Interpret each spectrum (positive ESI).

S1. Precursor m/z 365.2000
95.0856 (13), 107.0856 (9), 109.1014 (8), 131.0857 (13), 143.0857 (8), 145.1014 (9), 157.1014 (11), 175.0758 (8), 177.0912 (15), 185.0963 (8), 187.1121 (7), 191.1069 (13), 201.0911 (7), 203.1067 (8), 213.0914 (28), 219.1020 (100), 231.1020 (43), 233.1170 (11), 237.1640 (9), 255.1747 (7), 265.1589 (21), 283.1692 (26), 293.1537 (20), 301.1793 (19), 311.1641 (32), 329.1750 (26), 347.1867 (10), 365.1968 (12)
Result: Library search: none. Formula: undetermined. Small ions: 157.1014 C12H13+, 145.1014 C11H13+, 143.0857 C11H11+, 131.0857 C10H11+, 109.1014 C8H13+, 107.0856 C8H11+, 95.0856 C7H11+. tR 419 s.

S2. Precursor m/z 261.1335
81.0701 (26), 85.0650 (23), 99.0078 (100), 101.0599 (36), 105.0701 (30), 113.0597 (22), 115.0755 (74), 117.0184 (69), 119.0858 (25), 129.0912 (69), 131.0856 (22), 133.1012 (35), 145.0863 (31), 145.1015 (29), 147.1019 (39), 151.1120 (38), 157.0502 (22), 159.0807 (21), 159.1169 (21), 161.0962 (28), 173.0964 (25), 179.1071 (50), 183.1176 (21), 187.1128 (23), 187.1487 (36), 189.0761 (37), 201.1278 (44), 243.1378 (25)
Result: C12H21O6+; most likely C12H20O6 as [M+H]+. No structure assigned. (p = 0.87). tR 408 s.
Assigned peaks: m/z 81.0701 C6H9+ | m/z 85.0650 C5H9O+ | m/z 99.0078 C4H3O3+ | m/z 101.0599 C5H9O2+ | m/z 105.0701 C8H9+ | m/z 113.0597 C6H9O2+ | m/z 115.0755 C6H11O2+ | m/z 117.0184 C4H5O4+ | m/z 119.0858 C9H11+ | m/z 129.0912 C7H13O2+ | m/z 131.0856 C10H11+ | m/z 133.1012 C10H13+ | m/z 145.0863 C7H13O3+ | m/z 145.1015 C11H13+ | m/z 147.1019 C7H15O3+ | m/z 151.1120 C10H15O+ | m/z 157.0502 C7H9O4+ | m/z 159.0807 C11H11O+ | m/z 161.0962 C11H13O+ | m/z 179.1071 C11H15O2+ (loss of CH6O4) | m/z 189.0761 C8H13O5+ (loss of C4H8O)

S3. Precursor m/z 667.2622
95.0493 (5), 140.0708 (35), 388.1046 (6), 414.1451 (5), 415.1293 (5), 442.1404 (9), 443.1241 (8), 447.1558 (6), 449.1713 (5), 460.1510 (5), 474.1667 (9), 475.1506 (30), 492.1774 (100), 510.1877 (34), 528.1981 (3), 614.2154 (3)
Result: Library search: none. Candidate ion formulas, none certain: C33H39N4O11+ (100% of fragment height). Small ions: 140.0708 C7H10NO2+. tR 412 s.

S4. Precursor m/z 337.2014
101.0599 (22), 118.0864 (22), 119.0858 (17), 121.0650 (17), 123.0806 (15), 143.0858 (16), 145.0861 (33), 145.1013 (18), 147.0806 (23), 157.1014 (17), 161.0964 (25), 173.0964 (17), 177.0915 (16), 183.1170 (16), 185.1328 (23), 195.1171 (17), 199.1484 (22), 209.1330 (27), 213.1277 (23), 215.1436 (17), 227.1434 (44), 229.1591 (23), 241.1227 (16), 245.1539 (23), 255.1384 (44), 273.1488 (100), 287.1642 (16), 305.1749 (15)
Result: C19H29O5+; most likely C19H28O5 as [M+H]+. No structure assigned. (p = 0.72). tR 414 s.
Assigned peaks: m/z 101.0599 C5H9O2+ | m/z 119.0858 C9H11+ | m/z 121.0650 C8H9O+ | m/z 123.0806 C8H11O+ | m/z 143.0858 C11H11+ | m/z 145.0861 C7H13O3+ | m/z 145.1013 C11H13+ | m/z 147.0806 C10H11O+ | m/z 157.1014 C12H13+ | m/z 161.0964 C11H13O+ | m/z 173.0964 C12H13O+ | m/z 177.0915 C11H13O2+ | m/z 183.1170 C14H15+ | m/z 185.1328 C14H17+ | m/z 199.1484 C15H19+ | m/z 209.1330 C16H17+ | m/z 215.1436 C15H19O+ | m/z 227.1434 C16H19O+ | m/z 229.1591 C16H21O+ | m/z 241.1227 C16H17O2+ (loss of C3H12O3) | m/z 245.1539 C16H21O2+ (loss of C3H8O3) | m/z 255.1384 C17H19O2+ (loss of C2H10O3) | m/z 273.1488 C17H21O3+ (loss of C2H8O2) | m/z 287.1642 C18H23O3+ (loss of CH6O2) | m/z 305.1749 C18H25O4+ (loss of CH4O)

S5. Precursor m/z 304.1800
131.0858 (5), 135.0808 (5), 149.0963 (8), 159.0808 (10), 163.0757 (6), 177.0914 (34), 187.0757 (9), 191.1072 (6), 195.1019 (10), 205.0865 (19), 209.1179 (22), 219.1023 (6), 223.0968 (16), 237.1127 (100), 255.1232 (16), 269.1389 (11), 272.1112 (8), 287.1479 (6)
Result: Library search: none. Formula: undetermined. tR 409 s.

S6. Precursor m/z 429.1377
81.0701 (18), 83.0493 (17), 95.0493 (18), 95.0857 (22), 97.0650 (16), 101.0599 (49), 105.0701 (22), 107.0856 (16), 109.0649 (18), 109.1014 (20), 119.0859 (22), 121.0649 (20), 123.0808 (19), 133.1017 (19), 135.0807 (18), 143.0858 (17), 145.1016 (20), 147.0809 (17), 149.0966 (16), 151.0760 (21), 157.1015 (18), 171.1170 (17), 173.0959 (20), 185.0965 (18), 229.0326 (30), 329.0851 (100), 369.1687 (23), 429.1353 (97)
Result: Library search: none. Candidate ion formulas, none certain: C17H26NaO11+ (95% of fragment height); C23H25O6S+ (95% of fragment height). Top candidate: [M+Na]+ of C17H26O11. If C17H26NaO11+: fragments: 329.0851 C12H18NaO9+, 229.0326 C7H10NaO7+, 185.0965 C13H13O+, 173.0959 C12H13O+, 171.1170 C13H15+, 157.1015 C12H13+, 151.0760 C9H11O2+, 149.0966 C10H13O+, 147.0809 C10H11O+, 145.1016 C11H13+, 143.0858 C11H11+, 135.0807 C9H11O+, 133.1017 C10H13+, 123.0808 C8H11O+, 121.0649 C8H9O+, 119.0859 C9H11+, 109.1014 C8H13+, 109.0649 C7H9O+, 107.0856 C8H11+, 105.0701 C8H9+, 101.0599 C5H9O2+, 97.0650 C6H9O+, 95.0857 C7H11+, 95.0493 C6H7O+, 83.0493 C5H7O+, 81.0701 C6H9+. tR 410 s.

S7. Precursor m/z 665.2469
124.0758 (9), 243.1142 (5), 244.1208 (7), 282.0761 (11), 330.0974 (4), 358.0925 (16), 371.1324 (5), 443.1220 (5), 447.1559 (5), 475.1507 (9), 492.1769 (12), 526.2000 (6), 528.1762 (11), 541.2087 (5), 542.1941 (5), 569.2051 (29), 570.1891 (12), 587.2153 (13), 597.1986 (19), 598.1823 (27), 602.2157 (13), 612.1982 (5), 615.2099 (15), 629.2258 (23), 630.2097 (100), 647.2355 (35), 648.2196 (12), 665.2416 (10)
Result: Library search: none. Candidate ion formulas, none certain: C33H37N4O11+ (100% of fragment height); C34H41N4O6S2+ (100% of fragment height). Losses from the precursor: NH3 to 648.2196, H2O to 647.2355, H2O + NH3 to 630.2097, 2 H2O to 629.2258. Small ions: 124.0758 C7H10NO+. tR 415 s.

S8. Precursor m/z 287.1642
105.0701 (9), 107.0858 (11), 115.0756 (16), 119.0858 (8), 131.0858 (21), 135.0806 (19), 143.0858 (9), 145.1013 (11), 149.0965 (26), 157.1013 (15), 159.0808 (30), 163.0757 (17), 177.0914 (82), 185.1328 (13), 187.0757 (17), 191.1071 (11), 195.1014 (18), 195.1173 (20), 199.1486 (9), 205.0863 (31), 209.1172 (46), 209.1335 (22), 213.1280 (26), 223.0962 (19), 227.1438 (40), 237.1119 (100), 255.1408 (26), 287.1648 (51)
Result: The ion is C18H23O3+. (p = 0.97). tR 407 s.
Assigned peaks: m/z 105.0701 C8H9+ | m/z 107.0858 C8H11+ | m/z 115.0756 C6H11O2+ | m/z 119.0858 C9H11+ | m/z 131.0858 C10H11+ | m/z 135.0806 C9H11O+ | m/z 143.0858 C11H11+ | m/z 145.1013 C11H13+ | m/z 149.0965 C10H13O+ | m/z 157.1013 C12H13+ | m/z 159.0808 C11H11O+ | m/z 163.0757 C10H11O2+ | m/z 177.0914 C11H13O2+ | m/z 185.1328 C14H17+ | m/z 187.0757 C12H11O2+ | m/z 191.1071 C12H15O2+ (loss of C6H8O) | m/z 195.1014 C11H15O3+ (loss of C7H8) | m/z 195.1173 C15H15+ (loss of C3H8O3) | m/z 199.1486 C15H19+ (loss of C3H4O3) | m/z 205.0863 C12H13O3+ (loss of C6H10) | m/z 209.1172 C12H17O3+ (loss of C6H6) | m/z 209.1335 C16H17+ (loss of C2H6O3) | m/z 213.1280 C15H17O+ (loss of C3H6O2) | m/z 227.1438 C16H19O+ (loss of C2H4O2) | m/z 287.1648 C18H23O3+ precursor

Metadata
Source given for the study: environmental samples
MS platform: Q Exactive
Study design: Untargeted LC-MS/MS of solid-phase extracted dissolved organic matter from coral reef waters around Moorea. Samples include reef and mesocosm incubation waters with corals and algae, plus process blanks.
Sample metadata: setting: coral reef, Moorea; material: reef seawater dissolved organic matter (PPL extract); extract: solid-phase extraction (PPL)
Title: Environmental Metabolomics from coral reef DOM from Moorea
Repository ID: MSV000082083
